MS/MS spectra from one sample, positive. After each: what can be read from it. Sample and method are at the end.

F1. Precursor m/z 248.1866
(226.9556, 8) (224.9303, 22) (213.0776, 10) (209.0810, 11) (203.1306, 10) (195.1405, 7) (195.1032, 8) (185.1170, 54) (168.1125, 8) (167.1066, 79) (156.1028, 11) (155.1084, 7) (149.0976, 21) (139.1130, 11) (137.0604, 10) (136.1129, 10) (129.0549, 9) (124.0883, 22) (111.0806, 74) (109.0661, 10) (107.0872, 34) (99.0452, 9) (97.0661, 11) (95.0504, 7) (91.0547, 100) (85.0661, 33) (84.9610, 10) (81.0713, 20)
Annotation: Tentative composition C12H26NO4+. This scan alone may not settle the call. Retention 79 s.

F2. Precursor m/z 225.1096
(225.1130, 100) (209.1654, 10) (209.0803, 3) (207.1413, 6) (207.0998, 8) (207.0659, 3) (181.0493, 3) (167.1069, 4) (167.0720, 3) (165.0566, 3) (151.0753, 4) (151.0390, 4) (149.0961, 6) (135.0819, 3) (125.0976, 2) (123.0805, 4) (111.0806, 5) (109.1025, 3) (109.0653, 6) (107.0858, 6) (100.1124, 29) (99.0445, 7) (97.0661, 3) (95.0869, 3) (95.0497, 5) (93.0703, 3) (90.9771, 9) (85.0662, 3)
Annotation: Neutral losses: H2O to 207.0998. Small ions: 111.0806 C7H11O+, 99.0445 C5H7O2+. Retention 80 s.

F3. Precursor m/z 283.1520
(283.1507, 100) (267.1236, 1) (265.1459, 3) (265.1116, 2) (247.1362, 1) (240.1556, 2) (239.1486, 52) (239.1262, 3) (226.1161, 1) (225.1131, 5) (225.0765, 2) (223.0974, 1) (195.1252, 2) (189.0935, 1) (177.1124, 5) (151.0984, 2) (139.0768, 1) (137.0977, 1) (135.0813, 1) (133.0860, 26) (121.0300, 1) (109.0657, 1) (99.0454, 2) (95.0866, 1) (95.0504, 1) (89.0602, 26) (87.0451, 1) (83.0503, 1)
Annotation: Tentative composition C13H24NaO5+. This scan alone may not settle the call. Retention 80 s.

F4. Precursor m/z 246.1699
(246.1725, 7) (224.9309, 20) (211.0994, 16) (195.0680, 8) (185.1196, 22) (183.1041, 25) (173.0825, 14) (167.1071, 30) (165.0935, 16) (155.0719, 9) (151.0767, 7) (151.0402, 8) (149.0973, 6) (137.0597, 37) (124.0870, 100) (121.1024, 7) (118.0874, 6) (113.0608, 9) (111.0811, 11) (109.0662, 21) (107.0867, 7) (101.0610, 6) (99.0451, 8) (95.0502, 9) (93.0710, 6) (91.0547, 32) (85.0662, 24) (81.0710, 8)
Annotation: Assigned ions: 167.1071 C10H15O2+, 111.0811 C7H11O+, 91.0547 C7H7+. Tentative composition C12H24NO4+. Retention 80 s.

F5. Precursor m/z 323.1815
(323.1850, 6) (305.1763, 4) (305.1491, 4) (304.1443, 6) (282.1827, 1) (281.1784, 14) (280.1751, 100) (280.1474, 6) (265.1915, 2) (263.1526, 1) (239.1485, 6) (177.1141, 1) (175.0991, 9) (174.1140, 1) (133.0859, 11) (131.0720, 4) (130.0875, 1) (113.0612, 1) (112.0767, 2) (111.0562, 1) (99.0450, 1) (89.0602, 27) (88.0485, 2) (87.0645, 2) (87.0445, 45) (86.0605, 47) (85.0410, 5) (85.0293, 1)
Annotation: Candidate ion formulas, none certain: C13H27N2O7+ (61% of fragment height). Neutral losses: HNCO to 280.1751. Small ions: 133.0859 C6H13O3+, 89.0602 C4H9O2+, 87.0445 C4H7O2+, 86.0605 C4H8NO+. Retention 81 s.

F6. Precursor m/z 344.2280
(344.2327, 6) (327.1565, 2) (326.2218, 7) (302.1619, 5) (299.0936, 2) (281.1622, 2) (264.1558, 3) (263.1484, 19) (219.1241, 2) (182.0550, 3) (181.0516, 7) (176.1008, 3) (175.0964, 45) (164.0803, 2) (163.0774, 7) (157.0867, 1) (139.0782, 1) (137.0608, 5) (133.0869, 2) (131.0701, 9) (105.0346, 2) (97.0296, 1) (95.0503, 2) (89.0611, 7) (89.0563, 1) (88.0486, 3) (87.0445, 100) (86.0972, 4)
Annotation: Peaks explained: 175.0964 C8H15O4+, 87.0445 C4H7O2+. [M+NH4]+ of C14H30O8, probably heptaethylene glycol, OCCOCCOCCOCCOCCOCCOCCO. Retention 82 s.
Chance of each structure for C14H30O8 [M+NH4]+: heptaethylene glycol, OCCOCCOCCOCCOCCOCCOCCO, p=0.72; other, p=0.28

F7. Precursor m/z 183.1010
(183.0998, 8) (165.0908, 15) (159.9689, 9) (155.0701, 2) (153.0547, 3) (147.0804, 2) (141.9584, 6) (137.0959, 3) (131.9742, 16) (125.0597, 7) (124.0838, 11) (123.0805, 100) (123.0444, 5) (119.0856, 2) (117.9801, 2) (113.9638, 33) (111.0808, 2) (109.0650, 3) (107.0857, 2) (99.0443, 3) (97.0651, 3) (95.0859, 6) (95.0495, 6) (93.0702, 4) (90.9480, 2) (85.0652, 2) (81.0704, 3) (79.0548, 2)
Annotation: Likely formula C10H14O3 ([M+H]+, ion C10H15O3+). Retention 83 s.

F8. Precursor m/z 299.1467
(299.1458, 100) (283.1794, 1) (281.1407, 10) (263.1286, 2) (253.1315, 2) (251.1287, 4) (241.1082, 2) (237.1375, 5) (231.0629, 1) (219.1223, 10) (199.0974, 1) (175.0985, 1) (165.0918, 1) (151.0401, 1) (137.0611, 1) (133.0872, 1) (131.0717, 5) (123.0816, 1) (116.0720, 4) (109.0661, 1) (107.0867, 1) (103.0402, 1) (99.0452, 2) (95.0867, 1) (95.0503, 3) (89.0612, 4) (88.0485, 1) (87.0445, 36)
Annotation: Tentative composition C13H24NaO6+. This scan alone may not settle the call. Retention 83 s.

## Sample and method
Source given for the study: drinking fountain
Instrument: Q Exactive
Preparation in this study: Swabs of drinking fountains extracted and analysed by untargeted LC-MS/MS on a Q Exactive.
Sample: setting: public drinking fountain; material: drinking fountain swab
Dataset: Wide MS Course Human Habitat Group 5
Tags: Metabolomics, Meta-metabolimcs
MassIVE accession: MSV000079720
